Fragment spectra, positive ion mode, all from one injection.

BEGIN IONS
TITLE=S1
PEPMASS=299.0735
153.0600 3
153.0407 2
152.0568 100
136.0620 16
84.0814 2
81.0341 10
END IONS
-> Low-mass fragments fit 81.0341 C5H5O+. Retention time: 8.6 min.

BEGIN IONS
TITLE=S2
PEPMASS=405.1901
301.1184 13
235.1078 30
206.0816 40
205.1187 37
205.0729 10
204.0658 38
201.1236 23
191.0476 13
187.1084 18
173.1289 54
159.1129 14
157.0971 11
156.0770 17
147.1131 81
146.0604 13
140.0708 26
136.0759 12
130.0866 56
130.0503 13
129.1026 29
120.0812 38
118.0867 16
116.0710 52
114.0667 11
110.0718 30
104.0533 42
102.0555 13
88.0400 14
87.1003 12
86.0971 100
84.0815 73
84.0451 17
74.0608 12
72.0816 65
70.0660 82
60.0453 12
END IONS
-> Low-mass fragments fit 156.0770 C6H10N3O2+, 147.1131 C6H15N2O2+, 130.0503 C5H8NO3+, 120.0812 C8H10N+, 118.0867 C5H12NO2+, 116.0710 C5H10NO2+, 102.0555 C4H8NO2+, 88.0400 C3H6NO2+, 86.0971 C5H12N+, 84.0815 C5H10N+, 84.0451 C4H6NO+, 74.0608 C3H8NO+, 72.0816 C4H10N+, 70.0660 C4H8N+, 60.0453 C2H6NO+. Often a marker: 120.0812 (phenylalanine immonium), 86.0971 (leucine or isoleucine immonium), 84.0815 (lysine or pipecolate immonium); isomers are possible. Retention time: 8.7 min.

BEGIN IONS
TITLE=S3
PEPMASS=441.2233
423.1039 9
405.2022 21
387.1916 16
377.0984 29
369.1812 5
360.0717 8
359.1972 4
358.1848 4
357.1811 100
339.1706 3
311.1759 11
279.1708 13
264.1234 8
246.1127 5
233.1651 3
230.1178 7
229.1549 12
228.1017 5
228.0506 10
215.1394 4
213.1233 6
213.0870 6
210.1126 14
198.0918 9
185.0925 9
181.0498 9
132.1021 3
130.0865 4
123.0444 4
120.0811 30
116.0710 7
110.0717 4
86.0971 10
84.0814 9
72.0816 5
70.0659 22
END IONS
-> Formula candidates: C21H33N2O8+ (score 0.21, explains 86%). Losses from the precursor: 2 H2O to 405.2022, 3 H2O to 387.1916, C6H10O5 to 279.1708. Low-mass fragments fit 120.0811 C8H10N+, 116.0710 C5H10NO2+, 86.0971 C5H12N+, 84.0814 C5H10N+, 72.0816 C4H10N+, 70.0659 C4H8N+. Often a marker: 120.0811 (phenylalanine immonium), 70.0659 (proline immonium); isomers are possible. Retention time: 8.9 min.

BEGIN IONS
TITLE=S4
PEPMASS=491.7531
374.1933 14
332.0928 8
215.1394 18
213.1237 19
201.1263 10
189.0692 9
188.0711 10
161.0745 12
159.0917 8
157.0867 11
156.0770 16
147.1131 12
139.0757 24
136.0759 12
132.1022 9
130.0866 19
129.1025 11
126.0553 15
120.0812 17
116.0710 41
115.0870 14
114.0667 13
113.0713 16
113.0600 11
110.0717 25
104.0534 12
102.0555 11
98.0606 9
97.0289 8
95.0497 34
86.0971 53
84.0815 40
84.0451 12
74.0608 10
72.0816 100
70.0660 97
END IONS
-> Low-mass fragments fit 159.0917 C10H11N2+, 157.0867 C8H13O3+, 156.0770 C6H10N3O2+, 147.1131 C6H15N2O2+, 120.0812 C8H10N+, 116.0710 C5H10NO2+, 115.0870 C5H11N2O+, 113.0713 C5H9N2O+, 102.0555 C4H8NO2+, 98.0606 C5H8NO+, 97.0289 C5H5O2+, 95.0497 C6H7O+, 86.0971 C5H12N+, 84.0815 C5H10N+, 84.0451 C4H6NO+, 74.0608 C3H8NO+, 72.0816 C4H10N+, 70.0660 C4H8N+. Often a marker: 120.0812 (phenylalanine immonium), 86.0971 (leucine or isoleucine immonium), 84.0815 (lysine or pipecolate immonium); isomers are possible. Retention time: 9.0 min.

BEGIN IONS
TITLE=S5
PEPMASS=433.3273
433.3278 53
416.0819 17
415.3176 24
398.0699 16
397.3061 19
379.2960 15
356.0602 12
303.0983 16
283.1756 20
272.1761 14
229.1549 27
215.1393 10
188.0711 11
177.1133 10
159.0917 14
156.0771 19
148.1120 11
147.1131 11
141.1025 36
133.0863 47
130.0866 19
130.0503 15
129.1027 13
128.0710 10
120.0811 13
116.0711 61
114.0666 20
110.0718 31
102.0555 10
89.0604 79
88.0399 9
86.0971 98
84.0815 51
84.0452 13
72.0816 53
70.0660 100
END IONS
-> Formula candidates: C22H45N2O6+ (score 0.72, explains 74%). The first would be C22H44N2O6 as [M+H]+. Under C22H45N2O6+: fragment formulas: 415.3176 C22H43N2O5+, 397.3061 C22H41N2O4+, 379.2960 C22H39N2O3+, 229.1549 C11H21N2O3+, 215.1393 C10H19N2O3+, 188.0711 C11H10NO2+, 159.0917 C10H11N2+, 148.1120 C10H14N+, 147.1131 C6H15N2O2+, 141.1025 C7H13N2O+, 130.0866 C6H12NO2+, 130.0503 C5H8NO3+, 129.1027 C6H13N2O+, 128.0710 C6H10NO2+, 120.0811 C8H10N+, 116.0711 C5H10NO2+, 102.0555 C4H8NO2+, 88.0399 C3H6NO2+, 86.0971 C5H12N+, 84.0815 C5H10N+, 84.0452 C4H6NO+, 72.0816 C4H10N+, 70.0660 C4H8N+. Losses from the precursor: H2O to 415.3176, 2 H2O to 397.3061, 3 H2O to 379.2960. Retention time: 9.1 min.

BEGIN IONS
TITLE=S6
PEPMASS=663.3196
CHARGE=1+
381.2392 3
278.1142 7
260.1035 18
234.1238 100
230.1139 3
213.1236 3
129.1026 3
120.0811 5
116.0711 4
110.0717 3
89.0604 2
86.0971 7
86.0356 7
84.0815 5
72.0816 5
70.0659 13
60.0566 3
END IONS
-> Low-mass fragments fit 120.0811 C8H10N+, 86.0971 C5H12N+, 70.0659 C4H8N+. Retention time: 9.1 min.

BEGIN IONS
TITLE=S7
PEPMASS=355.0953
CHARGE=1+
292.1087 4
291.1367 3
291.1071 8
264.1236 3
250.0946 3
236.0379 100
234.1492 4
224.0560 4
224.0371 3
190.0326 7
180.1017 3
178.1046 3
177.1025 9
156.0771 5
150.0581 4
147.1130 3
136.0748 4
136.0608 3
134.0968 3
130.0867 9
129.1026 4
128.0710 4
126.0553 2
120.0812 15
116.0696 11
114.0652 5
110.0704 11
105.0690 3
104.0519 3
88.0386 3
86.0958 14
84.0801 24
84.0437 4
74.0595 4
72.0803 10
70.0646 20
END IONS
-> Low-mass fragments fit 120.0812 C8H10N+, 72.0803 C4H10N+, 70.0646 C4H8N+. Often a marker: 70.0646 (proline immonium); isomers are possible. Retention time: 9.2 min.

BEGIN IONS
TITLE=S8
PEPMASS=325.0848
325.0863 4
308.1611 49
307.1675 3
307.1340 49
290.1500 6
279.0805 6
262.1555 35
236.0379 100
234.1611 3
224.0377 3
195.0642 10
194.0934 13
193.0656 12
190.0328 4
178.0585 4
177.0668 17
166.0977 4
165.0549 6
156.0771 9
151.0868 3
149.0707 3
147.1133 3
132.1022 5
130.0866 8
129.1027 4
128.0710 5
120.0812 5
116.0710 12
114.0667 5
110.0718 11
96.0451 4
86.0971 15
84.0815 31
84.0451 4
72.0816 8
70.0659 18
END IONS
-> Low-mass fragments fit 116.0710 C5H10NO2+, 86.0971 C5H12N+, 84.0815 C5H10N+, 72.0816 C4H10N+, 70.0659 C4H8N+. Often a marker: 86.0971 (leucine or isoleucine immonium), 84.0815 (lysine or pipecolate immonium), 70.0659 (proline immonium); isomers are possible. Retention time: 9.2 min.

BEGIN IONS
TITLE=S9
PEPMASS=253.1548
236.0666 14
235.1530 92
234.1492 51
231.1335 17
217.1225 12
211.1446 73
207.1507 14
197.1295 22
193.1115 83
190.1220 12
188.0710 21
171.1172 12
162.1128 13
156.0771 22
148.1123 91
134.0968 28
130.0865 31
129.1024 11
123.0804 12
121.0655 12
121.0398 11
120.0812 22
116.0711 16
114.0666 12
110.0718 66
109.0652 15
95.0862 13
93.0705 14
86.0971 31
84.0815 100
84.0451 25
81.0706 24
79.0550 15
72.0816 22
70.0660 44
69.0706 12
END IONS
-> Losses from the precursor: C2H2O to 211.1446, CH2O2 to 207.1507. Low-mass fragments fit 171.1172 C13H15+, 148.1123 C10H14N+, 134.0968 C9H12N+, 121.0655 C8H9O+, 120.0812 C8H10N+, 116.0711 C5H10NO2+, 95.0862 C7H11+, 93.0705 C7H9+, 86.0971 C5H12N+, 84.0815 C5H10N+, 84.0451 C4H6NO+, 81.0706 C6H9+, 79.0550 C6H7+, 72.0816 C4H10N+, 70.0660 C4H8N+, 69.0706 C5H9+. Often a marker: 120.0812 (phenylalanine immonium), 86.0971 (leucine or isoleucine immonium), 84.0815 (lysine or pipecolate immonium); isomers are possible. Retention time: 9.2 min.

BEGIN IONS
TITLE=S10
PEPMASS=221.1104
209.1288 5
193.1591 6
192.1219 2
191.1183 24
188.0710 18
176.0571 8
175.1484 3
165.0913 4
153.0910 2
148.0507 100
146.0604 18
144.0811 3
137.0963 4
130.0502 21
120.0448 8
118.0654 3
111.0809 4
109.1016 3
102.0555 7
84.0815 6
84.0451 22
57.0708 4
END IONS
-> Low-mass fragments fit 84.0815 C5H10N+. Retention time: 9.2 min.

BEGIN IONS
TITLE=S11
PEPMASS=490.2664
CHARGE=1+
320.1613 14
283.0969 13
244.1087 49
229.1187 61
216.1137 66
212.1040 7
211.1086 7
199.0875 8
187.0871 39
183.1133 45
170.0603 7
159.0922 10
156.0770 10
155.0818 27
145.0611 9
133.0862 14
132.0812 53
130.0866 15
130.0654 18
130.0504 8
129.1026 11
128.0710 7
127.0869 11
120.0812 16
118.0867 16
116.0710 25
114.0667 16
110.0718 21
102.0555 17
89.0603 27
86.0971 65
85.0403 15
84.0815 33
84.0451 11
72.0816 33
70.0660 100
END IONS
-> Formula candidates: C24H36N5O6+ (score 0.10, explains 100%). Low-mass fragments fit 159.0922 C10H11N2+, 156.0770 C6H10N3O2+, 145.0611 C5H9N2O3+, 132.0812 C9H10N+, 130.0654 C9H8N+, 130.0504 C5H8NO3+, 120.0812 C8H10N+, 118.0867 C5H12NO2+, 116.0710 C5H10NO2+, 102.0555 C4H8NO2+, 89.0603 C4H9O2+, 86.0971 C5H12N+, 85.0403 C3H5N2O+, 84.0815 C5H10N+, 84.0451 C4H6NO+, 72.0816 C4H10N+, 70.0660 C4H8N+. Often a marker: 130.0654 (indole methylene), 120.0812 (phenylalanine immonium), 89.0603 (polyethylene glycol unit); isomers are possible. Retention time: 9.4 min.

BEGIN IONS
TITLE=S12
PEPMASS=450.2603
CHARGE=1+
267.1710 8 C14H23N2O3+
257.1860 3
248.1396 2
240.1795 4
239.1758 100 C13H23N2O2+
213.1240 2
208.0610 4
200.1400 10 C9H18N3O2+
183.1137 3
172.0723 3
171.1133 4
166.0867 6 C9H12NO2+
156.0770 5 C6H10N3O2+
155.1182 3
144.1023 9 C7H14NO2+
143.1182 8 C7H15N2O+
137.0600 3
136.0762 3
130.0866 6 C6H12NO2+
130.0656 3
130.0503 3
129.1026 5 C6H13N2O+
128.0709 4
126.0918 21 C7H12NO+
120.0812 16 C8H10N+
116.0711 14 C5H10NO2+
114.0667 5 C4H8N3O+
110.0718 12 C5H8N3+
102.0554 3
88.0401 4 C3H6NO2+
86.0971 34 C5H12N+
84.0815 19 C5H10N+
84.0451 5 C4H6NO+
74.0609 3
72.0816 13 C4H10N+
70.0660 26 C4H8N+
END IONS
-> Ion C23H36N3O6+, likely [M+H]+ of C23H35N3O6; structure open. Retention time: 9.4 min.

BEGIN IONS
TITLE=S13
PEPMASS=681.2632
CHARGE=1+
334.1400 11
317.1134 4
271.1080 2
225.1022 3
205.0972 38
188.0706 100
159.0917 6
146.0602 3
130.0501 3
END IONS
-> Formula candidates: C39H41N2O7S+ (score 0.08, explains 97%). Low-mass fragments fit 159.0917 C10H11N2+. Retention time: 9.6 min.

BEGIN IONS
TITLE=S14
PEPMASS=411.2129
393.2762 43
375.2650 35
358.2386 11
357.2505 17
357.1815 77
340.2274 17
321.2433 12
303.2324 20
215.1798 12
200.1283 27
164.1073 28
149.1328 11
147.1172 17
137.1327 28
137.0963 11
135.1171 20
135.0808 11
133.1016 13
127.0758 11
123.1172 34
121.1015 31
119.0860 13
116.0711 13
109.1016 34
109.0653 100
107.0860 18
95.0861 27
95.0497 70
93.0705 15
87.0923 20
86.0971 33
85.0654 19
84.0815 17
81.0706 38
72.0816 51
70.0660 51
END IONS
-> Formula candidates: C19H28N6NaO3+ (score 0.25, explains 86%); C20H31N2O7+ (score 0.17, explains 86%). Losses from the precursor: 3 H2O to 357.1815. Low-mass fragments fit 149.1328 C11H17+, 147.1172 C11H15+, 137.1327 C10H17+, 135.1171 C10H15+, 133.1016 C10H13+, 123.1172 C9H15+, 121.1015 C9H13+, 119.0860 C9H11+, 116.0711 C5H10NO2+, 109.1016 C8H13+, 107.0860 C8H11+, 95.0861 C7H11+, 95.0497 C6H7O+, 93.0705 C7H9+, 87.0923 C4H11N2+, 86.0971 C5H12N+, 85.0654 C5H9O+, 84.0815 C5H10N+, 81.0706 C6H9+, 72.0816 C4H10N+, 70.0660 C4H8N+. Often a marker: 86.0971 (leucine or isoleucine immonium), 84.0815 (lysine or pipecolate immonium), 70.0660 (proline immonium); isomers are possible. Retention time: 9.8 min.

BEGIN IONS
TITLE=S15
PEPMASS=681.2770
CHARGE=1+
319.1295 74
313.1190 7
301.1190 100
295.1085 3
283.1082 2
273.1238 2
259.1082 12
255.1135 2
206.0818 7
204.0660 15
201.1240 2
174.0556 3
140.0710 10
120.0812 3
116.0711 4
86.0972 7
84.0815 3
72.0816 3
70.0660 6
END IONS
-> Low-mass fragments fit 86.0972 C5H12N+, 70.0660 C4H8N+. Retention time: 9.9 min.

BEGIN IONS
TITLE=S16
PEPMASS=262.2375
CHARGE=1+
262.2379 100 C14H32NO3+ (precursor)
244.2274 4 C14H30NO2+ (loss of H2O)
234.1240 2
227.1283 2
209.1178 2
203.1110 1
202.1077 21
201.2046 2
200.2012 57 C12H26NO+ (loss of C2H6O2)
191.1071 2
184.0973 3
175.0872 2
169.0862 4
167.1070 1
163.1121 1
157.0762 3
142.0866 2
139.0756 2
121.0651 2
116.0346 1
109.0652 2
102.0919 4 C5H12NO+
101.0603 2 C5H9O2+
97.0653 1
95.0497 1
93.0704 1
88.0763 6 C4H10NO+
85.0291 1
84.0813 1
81.0706 1
79.0550 1
70.0659 3 C4H8N+
END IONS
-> Tentative composition C14H32NO3+. The call may need more than this one scan. Retention time: 9.9 min.
Chance of each structure for C14H31NO3 [M+H]+: N,N-bis(2-hydroxyethyl)decan-1-amine oxide, CCCCCCCCCC[N+]([O-])(CCO)CCO (0.35) | none of these (0.65)

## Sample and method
Source given for the study: C57BL/6
Instrument: Q-Exactive
Study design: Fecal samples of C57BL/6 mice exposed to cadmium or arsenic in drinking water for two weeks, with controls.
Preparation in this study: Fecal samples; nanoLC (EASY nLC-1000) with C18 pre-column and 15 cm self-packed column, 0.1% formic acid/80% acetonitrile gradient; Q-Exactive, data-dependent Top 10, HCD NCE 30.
Method: nanoLC Q-Exactive positive DDA
Title: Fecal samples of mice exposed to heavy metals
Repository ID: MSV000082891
